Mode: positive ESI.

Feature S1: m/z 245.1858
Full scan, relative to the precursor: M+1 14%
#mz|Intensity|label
69.0698|76|C5H9+
70.0650|82|C4H8N+
86.0963|1000|C5H12N+
ID: Tentatively H-Leu-Ile-OH, CCC(C)C(NC(=O)C(N)CC(C)C)C(=O)O or a related isomer (C12H24N2O3, [M+H]+). Class: Carboxylic acids and derivatives. Confidence 0.58. RT 461 s. Collision energy 50.

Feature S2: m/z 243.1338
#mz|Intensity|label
68.0491|77|C4H6N+
69.0700|89|C5H9+
70.0651|125|C4H8N+
83.0604|152|C4H7N2+
84.0442|196|C4H6NO+
84.0807|425|C5H10N+
85.0843|128|
86.0600|292|C4H8NO+
86.0965|263|C5H12N+
87.0634|98|
95.0607|215|C5H7N2+
98.0604|122|C5H8NO+
98.0964|314|C6H12N+
109.0758|144|C6H9N2+
141.0657|436|C6H9N2O2+
142.0692|351|
151.1230|348|C9H15N2+ loss of C2H4O4
170.0671|77|
171.0722|87|
197.1286|584|C10H17N2O2+ loss of CH2O2
226.1267|1000|
243.1337|188|C11H19N2O4+ precursor
ID: Likely formula C11H18N2O4 ([M+H]+, ion C11H19N2O4+). Class: Carboxylic acids and derivatives. Confidence 0.96. The spectrum may be mixed. RT 461 s. Collision energy 50.

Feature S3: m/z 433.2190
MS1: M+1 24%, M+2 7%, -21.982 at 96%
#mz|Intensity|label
51.0464|54|
70.0650|1000|C4H8N+
84.0443|490|C4H6NO+
85.0526|57|
95.0603|105|C5H7N2+
112.0870|202|C5H10N3+
115.0868|180|C5H11N2O+
116.0711|63|C5H10NO2+
120.0808|345|C8H10N+
121.1157|54|
147.1042|53|
153.1021|72|C8H13N2O+
154.0615|68|C6H8N3O2+
158.0900|54|
166.0861|77|C9H12NO2+
181.0967|140|C9H13N2O2+
209.0921|139|C10H13N2O3+
251.1132|122|C11H15N4O3+
268.1393|67|C11H18N5O3+
286.1516|540|C11H20N5O4+
433.2213|164|C20H29N6O5+ precursor
ID: Likely formula C20H28N6O5 ([M+H]+, ion C20H29N6O5+). Class: Polypeptides. Confidence 0.87. RT 461 s. Collision energy 50.
Chance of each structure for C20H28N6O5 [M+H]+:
- N=C(N)NCCCC(NC(=O)C1CCC(=O)N1)C(=O)NC(Cc1ccccc1)C(=O)O (in silico) 13%
- other 87%

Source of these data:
Sample origin: Escherichia coli
Mass spectrometer: Thermo Orbitrap Exploris 240
Run details: dose: 4x MIC; time: 2 h; strain: clinical isolate; material: culture supernatant
Dataset: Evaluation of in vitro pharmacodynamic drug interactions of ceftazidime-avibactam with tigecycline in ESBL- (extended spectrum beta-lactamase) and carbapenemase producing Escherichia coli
